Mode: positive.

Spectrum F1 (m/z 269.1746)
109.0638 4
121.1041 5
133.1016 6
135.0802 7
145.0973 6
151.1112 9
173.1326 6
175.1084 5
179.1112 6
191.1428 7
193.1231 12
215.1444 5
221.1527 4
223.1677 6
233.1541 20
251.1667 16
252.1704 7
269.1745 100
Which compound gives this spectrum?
The ion is C15H25O4+. A better scan would help confirm this. Retention time: 151 s.

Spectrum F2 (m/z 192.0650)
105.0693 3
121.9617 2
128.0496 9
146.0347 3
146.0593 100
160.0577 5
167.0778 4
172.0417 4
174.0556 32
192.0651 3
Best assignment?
[M+H]+ of C10H9NO3, probably (2-oxo-2,3-dihydro-1H-indol-3-yl)acetic acid, O=C(O)CC1C(O)=Nc2ccccc21. Likely class: Indoles and derivatives. (p = 0.77). Retention time: 151 s.
Ranked candidates for C10H9NO3 [M+H]+: 0.77 (2-oxo-2,3-dihydro-1H-indol-3-yl)acetic acid, O=C(O)CC1C(O)=Nc2ccccc21; 0.03 4-hydroxy-1,2-dihydroquinoline-2-carboxylic acid, O=C(O)C1C=C(O)c2ccccc2N1; 0.20 other
Assigned peaks: 128.0496 C9H6N+ (loss of CH2O2 + H2O); 146.0593 C9H8NO+ (loss of CH2O2); 174.0556 C10H8NO2+ (loss of H2O); 192.0651 C10H10NO3+ (precursor)

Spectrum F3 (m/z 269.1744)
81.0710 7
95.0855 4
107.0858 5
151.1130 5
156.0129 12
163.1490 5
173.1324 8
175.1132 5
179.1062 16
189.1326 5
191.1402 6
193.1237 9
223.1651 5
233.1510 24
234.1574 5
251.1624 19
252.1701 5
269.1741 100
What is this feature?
The ion is C15H25O4+. Retention time: 152 s.

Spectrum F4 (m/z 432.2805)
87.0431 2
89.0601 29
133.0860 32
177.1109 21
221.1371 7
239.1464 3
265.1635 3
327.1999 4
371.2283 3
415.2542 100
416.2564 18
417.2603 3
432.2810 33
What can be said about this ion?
[M+NH4]+ of C18H38O10, probably Nonaethylene glycol, OCCOCCOCCOCCOCCOCCOCCOCCOCCO. (p = 0.87). Retention time: 158 s.
Ranked candidates for C18H38O10 [M+NH4]+: 0.87 Nonaethylene glycol, OCCOCCOCCOCCOCCOCCOCCOCCOCCO; 0.13 other
Assigned peaks: 89.0601 C4H9O2+ (piece *CCOCCO); 133.0860 C6H13O3+ (piece *CCOCCOCCO); 327.1999 C14H31O8+ (piece *OCCOCCOCCOCCOCCOCCOCCO); 415.2542 C18H39O10+ (loss of NH3); 432.2810 C18H42NO10+ (precursor)

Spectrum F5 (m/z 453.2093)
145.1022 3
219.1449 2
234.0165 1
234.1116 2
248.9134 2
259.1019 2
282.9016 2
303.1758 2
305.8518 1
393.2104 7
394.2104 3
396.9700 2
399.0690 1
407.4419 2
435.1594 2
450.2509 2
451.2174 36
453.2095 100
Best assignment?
The ion is C18H38KO10+. This ion alone may not settle the call. Retention time: 160 s.

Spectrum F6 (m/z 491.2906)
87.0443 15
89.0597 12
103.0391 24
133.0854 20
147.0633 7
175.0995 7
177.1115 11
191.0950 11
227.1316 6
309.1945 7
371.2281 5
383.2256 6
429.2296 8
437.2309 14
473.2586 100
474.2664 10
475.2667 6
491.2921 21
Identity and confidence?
Best ion formula, uncertain: C28H44O5P+. The call may need more than this one scan. Retention time: 168 s.

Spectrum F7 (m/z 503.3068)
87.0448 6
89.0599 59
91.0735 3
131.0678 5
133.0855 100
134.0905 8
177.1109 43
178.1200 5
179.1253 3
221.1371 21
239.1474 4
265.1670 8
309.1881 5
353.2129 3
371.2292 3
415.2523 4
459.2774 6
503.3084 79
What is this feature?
[M+H]+ of C22H46O12, probably undecaethylene glycol, OCCOCCOCCOCCOCCOCCOCCOCCOCCOCCOCCO. A better scan would help confirm this. (p = 0.78). Retention time: 169 s.
Ranked candidates for C22H46O12 [M+H]+: 0.78 undecaethylene glycol, OCCOCCOCCOCCOCCOCCOCCOCCOCCOCCOCCO; 0.22 other
Assigned peaks: 87.0448 C4H7O2+; 89.0599 C4H9O2+ (piece *CCOCCO); 133.0855 C6H13O3+ (piece *CCOCCOCCO); 415.2523 C18H39O10+ (piece *OCCOCCOCCOCCOCCOCCOCCOCCOCCO); 503.3084 C22H47O12+ (precursor)

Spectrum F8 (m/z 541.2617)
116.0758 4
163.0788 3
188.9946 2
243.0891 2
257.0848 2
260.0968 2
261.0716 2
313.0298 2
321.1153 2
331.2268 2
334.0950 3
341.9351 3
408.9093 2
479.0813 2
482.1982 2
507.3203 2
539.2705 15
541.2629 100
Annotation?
Best ion formula, uncertain: C22H46KO12+. A better scan would help confirm this. Retention time: 170 s.

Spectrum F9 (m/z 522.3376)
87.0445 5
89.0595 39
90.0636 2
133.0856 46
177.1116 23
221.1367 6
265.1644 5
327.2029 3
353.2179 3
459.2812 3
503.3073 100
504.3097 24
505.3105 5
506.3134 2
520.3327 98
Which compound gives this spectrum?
By mass alone: 133.0856 C6H13O3+, 89.0595 C4H9O2+. Commonly read as 133.0856 (polyethylene glycol unit), 89.0595 (polyethylene glycol unit), though other structures fit. No formula scored well. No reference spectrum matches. Retention time: 172 s.

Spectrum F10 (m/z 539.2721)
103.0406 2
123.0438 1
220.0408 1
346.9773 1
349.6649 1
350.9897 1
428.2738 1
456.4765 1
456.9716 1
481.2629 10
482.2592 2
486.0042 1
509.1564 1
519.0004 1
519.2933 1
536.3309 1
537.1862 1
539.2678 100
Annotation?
By mass alone: 123.0438 C7H7O2+. No formula scored well. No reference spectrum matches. Retention time: 174 s.

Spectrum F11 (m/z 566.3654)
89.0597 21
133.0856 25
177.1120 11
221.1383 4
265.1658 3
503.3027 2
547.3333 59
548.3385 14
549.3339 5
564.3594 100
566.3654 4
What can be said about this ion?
By mass alone: 133.0856 C6H13O3+, 89.0597 C4H9O2+. Commonly read as 133.0856 (polyethylene glycol unit), 89.0597 (polyethylene glycol unit), though other structures fit. No formula scored well. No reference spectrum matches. Retention time: 175 s.

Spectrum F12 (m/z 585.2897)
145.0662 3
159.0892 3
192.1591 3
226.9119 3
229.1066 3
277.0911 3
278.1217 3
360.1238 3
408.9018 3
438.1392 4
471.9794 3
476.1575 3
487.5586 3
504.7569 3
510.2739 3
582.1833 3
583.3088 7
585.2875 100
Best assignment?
Best ion formula, uncertain: C24H50KO13+. A better scan would help confirm this. Retention time: 175 s.

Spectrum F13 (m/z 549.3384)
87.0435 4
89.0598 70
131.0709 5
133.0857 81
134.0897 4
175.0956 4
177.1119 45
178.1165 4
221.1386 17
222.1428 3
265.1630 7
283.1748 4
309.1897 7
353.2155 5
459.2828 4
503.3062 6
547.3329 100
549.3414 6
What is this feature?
By mass alone: 133.0857 C6H13O3+, 131.0709 C6H11O3+, 89.0598 C4H9O2+. Commonly read as 133.0857 (polyethylene glycol unit), 89.0598 (polyethylene glycol unit), though other structures fit. No formula scored well. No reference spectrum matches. Retention time: 176 s.

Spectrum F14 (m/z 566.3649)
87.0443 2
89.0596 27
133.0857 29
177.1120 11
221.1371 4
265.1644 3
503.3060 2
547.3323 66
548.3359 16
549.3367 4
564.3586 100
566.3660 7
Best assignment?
By mass alone: 133.0857 C6H13O3+, 89.0596 C4H9O2+. Commonly read as 133.0857 (polyethylene glycol unit), 89.0596 (polyethylene glycol unit), though other structures fit. No formula scored well. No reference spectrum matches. Retention time: 176 s.

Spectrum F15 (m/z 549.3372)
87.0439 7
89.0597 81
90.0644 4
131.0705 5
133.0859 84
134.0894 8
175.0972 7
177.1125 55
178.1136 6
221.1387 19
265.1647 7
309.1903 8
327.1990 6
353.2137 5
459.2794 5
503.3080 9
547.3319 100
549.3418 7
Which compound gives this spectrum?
By mass alone: 133.0859 C6H13O3+, 131.0705 C6H11O3+, 89.0597 C4H9O2+, 87.0439 C4H7O2+. Commonly read as 133.0859 (polyethylene glycol unit), 89.0597 (polyethylene glycol unit), though other structures fit. No formula scored well. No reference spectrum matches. Retention time: 176 s.

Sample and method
Sample origin: Homo sapiens
Acquired on: maXis
Study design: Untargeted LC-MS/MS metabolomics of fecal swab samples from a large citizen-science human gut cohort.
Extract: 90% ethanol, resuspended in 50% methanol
Material: feces
Clinical group: healthy
Title: AmericanGut3K dataset
